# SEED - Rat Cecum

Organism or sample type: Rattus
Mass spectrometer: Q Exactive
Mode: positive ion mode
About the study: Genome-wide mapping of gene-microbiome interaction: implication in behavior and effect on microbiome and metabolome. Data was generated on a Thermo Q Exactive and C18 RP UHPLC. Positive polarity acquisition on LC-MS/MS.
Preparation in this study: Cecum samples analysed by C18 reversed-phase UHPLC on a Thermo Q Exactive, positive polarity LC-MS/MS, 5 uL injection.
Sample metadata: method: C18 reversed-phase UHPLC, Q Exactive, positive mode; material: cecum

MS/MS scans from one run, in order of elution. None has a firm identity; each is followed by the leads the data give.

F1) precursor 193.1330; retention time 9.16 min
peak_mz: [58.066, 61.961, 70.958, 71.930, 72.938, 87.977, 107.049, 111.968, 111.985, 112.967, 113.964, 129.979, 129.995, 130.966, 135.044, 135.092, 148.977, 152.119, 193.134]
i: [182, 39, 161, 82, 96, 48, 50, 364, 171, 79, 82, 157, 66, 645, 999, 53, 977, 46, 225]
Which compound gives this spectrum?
Ion formula probably C11H17N2O+. A better scan would help confirm this. Some main peaks are unassigned, so the spectrum may be mixed.

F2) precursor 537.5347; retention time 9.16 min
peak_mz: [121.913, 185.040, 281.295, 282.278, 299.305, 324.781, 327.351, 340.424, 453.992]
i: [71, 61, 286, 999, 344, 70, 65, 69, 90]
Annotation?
Likely N-[2-(hexadecanoylamino)ethyl]hexadecanamide, CCCCCCCCCCCCCCCC(=O)NCCNC(=O)CCCCCCCCCCCCCCC or a close isomer (C34H68N2O2, [M+H]+). Likely class: Fatty Acyls. (p = 0.71).
Assigned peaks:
  299.305 C18H39N2O+
  282.278 C18H36NO+
  281.295 C18H37N2+
Chance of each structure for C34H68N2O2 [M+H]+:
  0.71 N-[2-(hexadecanoylamino)ethyl]hexadecanamide, CCCCCCCCCCCCCCCC(=O)NCCNC(=O)CCCCCCCCCCCCCCC
  0.04 2-hexyl-N-[2-(2-hexyldecanoylamino)ethyl]decanamide, CCCCCCCCC(CCCCCC)C(=O)NCCNC(=O)C(CCCCCC)CCCCCCCC
  0.25 none of these

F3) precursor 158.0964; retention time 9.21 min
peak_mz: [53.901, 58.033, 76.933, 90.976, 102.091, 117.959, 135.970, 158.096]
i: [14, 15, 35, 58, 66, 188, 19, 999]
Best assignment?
Reads as inorganic or metal-containing ion. A better scan would help confirm this. (p = 0.78)

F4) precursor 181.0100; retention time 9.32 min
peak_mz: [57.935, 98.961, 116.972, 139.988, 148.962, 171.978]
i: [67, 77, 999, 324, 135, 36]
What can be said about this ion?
Reads as inorganic or metal-containing ion. (p = 0.80)

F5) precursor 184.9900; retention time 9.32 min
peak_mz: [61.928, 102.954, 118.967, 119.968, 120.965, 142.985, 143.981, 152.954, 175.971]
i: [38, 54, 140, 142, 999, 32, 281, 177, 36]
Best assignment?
Reads as inorganic or metal-containing ion. (p = 0.80)

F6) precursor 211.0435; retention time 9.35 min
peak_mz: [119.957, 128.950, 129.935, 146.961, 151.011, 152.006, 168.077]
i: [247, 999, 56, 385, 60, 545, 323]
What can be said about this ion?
Reads as inorganic or metal-containing ion. (p = 0.80)

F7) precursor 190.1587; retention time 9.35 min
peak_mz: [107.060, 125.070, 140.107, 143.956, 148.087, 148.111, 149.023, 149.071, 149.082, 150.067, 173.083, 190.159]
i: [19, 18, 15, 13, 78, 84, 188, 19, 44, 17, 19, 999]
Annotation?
The ion is C13H20N+. A better scan would help confirm this.

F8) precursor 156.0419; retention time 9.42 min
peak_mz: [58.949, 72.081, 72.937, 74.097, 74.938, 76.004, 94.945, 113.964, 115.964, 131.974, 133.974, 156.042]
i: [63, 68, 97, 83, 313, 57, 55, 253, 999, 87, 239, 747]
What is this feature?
Reads as inorganic or metal-containing ion. (p = 0.80)

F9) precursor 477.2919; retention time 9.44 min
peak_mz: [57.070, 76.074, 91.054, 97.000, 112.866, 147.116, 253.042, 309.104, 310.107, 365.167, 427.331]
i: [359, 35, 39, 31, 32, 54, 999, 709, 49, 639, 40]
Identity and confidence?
Ion formula probably C28H43FO3P+. (p = 0.62).
Assigned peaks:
  365.167 C20H27FO3P+ (C8H16 lost)
  309.104 C16H19FO3P+ (C12H24 lost)
  147.116 C11H15+
  57.070 C4H9+
Chance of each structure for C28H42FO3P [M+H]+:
  0.49 CC(C)(C)c1ccc(OP(=O)(F)Oc2ccc(C(C)(C)C)cc2C(C)(C)C)c(C(C)(C)C)c1
  0.51 none of these

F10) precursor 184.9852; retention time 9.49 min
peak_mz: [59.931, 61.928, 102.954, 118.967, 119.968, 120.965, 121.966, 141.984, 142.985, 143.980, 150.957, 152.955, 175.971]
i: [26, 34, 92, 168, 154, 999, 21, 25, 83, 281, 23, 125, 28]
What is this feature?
Reads as inorganic or metal-containing ion. (p = 0.80)

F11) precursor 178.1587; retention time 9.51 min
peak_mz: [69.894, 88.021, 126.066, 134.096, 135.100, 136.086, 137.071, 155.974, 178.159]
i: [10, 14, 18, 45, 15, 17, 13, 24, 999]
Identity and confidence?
Ion formula probably C12H20N+.

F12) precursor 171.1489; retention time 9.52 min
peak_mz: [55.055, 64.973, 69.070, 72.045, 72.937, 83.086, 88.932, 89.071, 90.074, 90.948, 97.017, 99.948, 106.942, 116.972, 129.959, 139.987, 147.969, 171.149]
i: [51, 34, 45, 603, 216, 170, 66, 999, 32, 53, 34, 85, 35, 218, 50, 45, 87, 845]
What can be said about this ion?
[M+H]+ of C9H18N2O; best candidate, uncertain: 3-Cyclohexyl-1,1-dimethylurea, CN(C)C(=O)NC1CCCCC1. (p = 0.58).
Assigned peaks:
  171.149 C9H19N2O+ precursor
  89.071 C3H9N2O+ (C6H10 lost)
  83.086 C6H11+ (C3H8N2O lost)
  72.045 C3H6NO+ (C6H13N lost)
  69.070 C5H9+ (C4H10N2O lost)
  55.055 C4H7+ (C5H12N2O lost)
Chance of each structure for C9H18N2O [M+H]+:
  0.58 3-Cyclohexyl-1,1-dimethylurea, CN(C)C(=O)NC1CCCCC1
  0.42 none of these

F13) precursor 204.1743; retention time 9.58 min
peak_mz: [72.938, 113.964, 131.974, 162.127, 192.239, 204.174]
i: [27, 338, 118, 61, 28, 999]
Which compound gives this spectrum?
Ion formula probably C14H22N+. A better scan would help confirm this.

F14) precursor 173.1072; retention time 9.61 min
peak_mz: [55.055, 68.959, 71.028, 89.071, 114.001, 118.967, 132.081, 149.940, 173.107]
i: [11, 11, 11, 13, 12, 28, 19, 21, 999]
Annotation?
Ion formula probably C11H13N2+. A better scan would help confirm this.

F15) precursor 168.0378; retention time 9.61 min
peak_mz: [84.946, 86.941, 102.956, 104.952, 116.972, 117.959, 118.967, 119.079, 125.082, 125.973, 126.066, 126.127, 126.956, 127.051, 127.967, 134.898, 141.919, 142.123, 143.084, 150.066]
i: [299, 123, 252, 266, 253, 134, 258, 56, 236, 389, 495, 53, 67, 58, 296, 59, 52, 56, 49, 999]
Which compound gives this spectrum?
Reads as inorganic or metal-containing ion. A better scan would help confirm this. (p = 0.78)

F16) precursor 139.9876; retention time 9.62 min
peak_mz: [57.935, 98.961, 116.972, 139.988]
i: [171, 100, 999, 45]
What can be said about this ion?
Reads as inorganic or metal-containing ion. (p = 0.80)
